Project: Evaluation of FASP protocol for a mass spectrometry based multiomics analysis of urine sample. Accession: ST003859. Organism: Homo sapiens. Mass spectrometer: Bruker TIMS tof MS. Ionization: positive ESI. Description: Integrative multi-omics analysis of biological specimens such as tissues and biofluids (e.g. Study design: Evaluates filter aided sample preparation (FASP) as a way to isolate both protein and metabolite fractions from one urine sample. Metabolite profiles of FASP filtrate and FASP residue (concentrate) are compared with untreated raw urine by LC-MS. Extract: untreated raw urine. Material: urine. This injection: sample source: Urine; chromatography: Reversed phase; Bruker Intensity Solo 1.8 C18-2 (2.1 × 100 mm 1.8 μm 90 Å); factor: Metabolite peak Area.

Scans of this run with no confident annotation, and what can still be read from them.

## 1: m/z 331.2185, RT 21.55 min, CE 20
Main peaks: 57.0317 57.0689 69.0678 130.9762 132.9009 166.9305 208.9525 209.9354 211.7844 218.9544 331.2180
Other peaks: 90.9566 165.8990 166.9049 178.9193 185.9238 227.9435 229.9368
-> Low-mass fragments fit 69.0678 C5H9+, 57.0689 C4H9+, 57.0317 C3H5O+.

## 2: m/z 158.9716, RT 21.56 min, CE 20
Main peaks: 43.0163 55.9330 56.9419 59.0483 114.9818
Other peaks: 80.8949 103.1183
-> Mass differences fit CO2 to 114.9818.

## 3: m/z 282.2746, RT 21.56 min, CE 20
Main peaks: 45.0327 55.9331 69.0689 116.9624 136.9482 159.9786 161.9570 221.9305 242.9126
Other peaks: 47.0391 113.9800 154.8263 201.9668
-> Ion formula C18H36NO+; adduct and structure open. This scan alone may not settle the call. Some main peaks are unassigned, so the spectrum may be mixed.

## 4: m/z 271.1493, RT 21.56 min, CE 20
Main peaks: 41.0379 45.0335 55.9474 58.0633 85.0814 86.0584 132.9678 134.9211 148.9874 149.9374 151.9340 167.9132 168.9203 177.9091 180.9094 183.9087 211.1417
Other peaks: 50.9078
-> Low-mass fragments fit 86.0584 C4H8NO+, 58.0633 C3H8N+, 45.0335 C2H5O+, 41.0379 C3H5+.

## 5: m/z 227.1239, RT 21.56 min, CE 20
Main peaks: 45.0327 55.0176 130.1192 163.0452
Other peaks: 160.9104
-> Low-mass fragments fit 45.0327 C2H5O+.

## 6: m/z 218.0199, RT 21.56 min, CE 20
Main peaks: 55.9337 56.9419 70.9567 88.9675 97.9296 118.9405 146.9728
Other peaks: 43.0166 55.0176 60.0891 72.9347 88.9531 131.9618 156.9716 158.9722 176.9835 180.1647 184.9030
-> Reads as inorganic or metal-containing ion. Confidence 0.65.

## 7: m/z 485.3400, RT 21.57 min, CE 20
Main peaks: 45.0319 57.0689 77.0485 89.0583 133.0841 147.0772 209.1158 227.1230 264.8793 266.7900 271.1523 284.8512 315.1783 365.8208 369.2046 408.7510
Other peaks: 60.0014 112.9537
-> Low-mass fragments fit 89.0583 C4H9O2+, 57.0689 C4H9+, 45.0319 C2H5O+.

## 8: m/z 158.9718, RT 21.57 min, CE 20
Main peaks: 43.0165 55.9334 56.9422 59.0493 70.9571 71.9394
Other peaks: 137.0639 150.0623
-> Not annotated.

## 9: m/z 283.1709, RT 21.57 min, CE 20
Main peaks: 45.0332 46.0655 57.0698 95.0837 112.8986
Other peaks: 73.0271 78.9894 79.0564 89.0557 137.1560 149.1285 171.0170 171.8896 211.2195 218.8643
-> Low-mass fragments fit 73.0271 C3H5O2+, 57.0698 C4H9+, 46.0655 C2H8N+, 45.0332 C2H5O+.

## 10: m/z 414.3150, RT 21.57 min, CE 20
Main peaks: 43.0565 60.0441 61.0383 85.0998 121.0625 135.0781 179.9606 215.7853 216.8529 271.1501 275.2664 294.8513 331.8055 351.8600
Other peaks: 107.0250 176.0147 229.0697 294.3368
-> Best ion formula, uncertain: C23H44NO5+. This scan alone may not settle the call. Some main peaks are unassigned, so the spectrum may be mixed.

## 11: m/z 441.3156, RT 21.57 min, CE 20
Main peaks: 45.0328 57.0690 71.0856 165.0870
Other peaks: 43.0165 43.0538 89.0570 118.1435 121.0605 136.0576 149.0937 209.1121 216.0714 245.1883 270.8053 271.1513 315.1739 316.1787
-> Low-mass fragments fit 71.0856 C5H11+, 57.0690 C4H9+, 45.0328 C2H5O+, 43.0538 C3H7+, 43.0165 C2H3O+.

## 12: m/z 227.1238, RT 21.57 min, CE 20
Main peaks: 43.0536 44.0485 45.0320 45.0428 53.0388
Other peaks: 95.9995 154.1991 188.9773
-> Candidate ion formulas, none certain: C7H19N2O6+ (81% of fragment height). Low-mass fragments fit 45.0320 C2H5O+, 44.0485 C2H6N+, 43.0536 C3H7+.

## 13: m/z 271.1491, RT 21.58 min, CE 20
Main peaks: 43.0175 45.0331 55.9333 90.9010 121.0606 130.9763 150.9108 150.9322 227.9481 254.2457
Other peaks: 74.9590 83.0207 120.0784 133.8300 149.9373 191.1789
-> Low-mass fragments fit 45.0331 C2H5O+, 43.0175 C2H3O+.

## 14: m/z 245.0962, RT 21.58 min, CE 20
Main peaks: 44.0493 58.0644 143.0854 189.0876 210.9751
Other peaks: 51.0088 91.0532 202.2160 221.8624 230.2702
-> Low-mass fragments fit 58.0644 C3H8N+, 44.0493 C2H6N+.

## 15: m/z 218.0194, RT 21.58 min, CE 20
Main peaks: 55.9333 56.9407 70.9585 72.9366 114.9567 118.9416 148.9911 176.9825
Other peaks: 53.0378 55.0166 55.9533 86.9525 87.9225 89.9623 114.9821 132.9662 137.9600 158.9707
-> Reads as inorganic or metal-containing ion. Confidence 0.65.

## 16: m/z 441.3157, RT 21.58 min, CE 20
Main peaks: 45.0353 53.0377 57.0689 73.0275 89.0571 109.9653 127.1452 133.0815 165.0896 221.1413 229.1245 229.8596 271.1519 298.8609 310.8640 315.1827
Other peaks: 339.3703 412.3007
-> Low-mass fragments fit 73.0275 C3H5O2+, 57.0689 C4H9+.

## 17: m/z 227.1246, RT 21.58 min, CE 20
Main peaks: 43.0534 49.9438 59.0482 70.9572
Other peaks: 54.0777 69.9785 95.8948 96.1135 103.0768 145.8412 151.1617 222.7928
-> Low-mass fragments fit 59.0482 C3H7O+, 43.0534 C3H7+.

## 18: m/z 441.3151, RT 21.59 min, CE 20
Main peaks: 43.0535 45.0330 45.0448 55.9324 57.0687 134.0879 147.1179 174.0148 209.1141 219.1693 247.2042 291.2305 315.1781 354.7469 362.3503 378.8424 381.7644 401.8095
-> Low-mass fragments fit 57.0687 C4H9+, 45.0330 C2H5O+, 43.0535 C3H7+.

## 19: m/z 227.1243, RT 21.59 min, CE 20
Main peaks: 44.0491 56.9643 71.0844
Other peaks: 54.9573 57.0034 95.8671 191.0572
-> Low-mass fragments fit 71.0844 C5H11+, 44.0491 C2H6N+.

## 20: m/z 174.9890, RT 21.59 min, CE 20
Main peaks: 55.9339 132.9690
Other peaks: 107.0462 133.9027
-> Reads as inorganic or metal-containing ion. Confidence 0.65.

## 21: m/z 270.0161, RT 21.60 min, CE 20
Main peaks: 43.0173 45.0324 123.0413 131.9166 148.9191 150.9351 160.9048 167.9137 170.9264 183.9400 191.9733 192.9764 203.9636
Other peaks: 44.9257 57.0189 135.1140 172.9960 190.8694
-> Reads as inorganic or metal-containing ion. Confidence 0.65. The spectrum may be mixed.

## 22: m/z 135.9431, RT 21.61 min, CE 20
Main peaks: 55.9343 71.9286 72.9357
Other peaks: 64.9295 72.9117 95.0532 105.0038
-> Reads as inorganic or metal-containing ion. Confidence 0.80.

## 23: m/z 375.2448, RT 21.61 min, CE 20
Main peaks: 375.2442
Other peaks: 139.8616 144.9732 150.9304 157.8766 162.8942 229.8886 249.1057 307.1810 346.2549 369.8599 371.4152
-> Best ion formula, uncertain: C21H36NaO4+. This ion alone may not settle the call.

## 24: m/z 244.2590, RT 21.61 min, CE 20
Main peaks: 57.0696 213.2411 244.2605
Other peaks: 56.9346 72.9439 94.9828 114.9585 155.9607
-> Best ion formula, uncertain: C15H34NO+. This scan alone may not settle the call.

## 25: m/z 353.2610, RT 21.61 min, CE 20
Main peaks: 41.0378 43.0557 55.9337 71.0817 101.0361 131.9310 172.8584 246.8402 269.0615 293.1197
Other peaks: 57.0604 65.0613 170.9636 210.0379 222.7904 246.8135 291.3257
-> Low-mass fragments fit 43.0557 C3H7+, 41.0378 C3H5+.
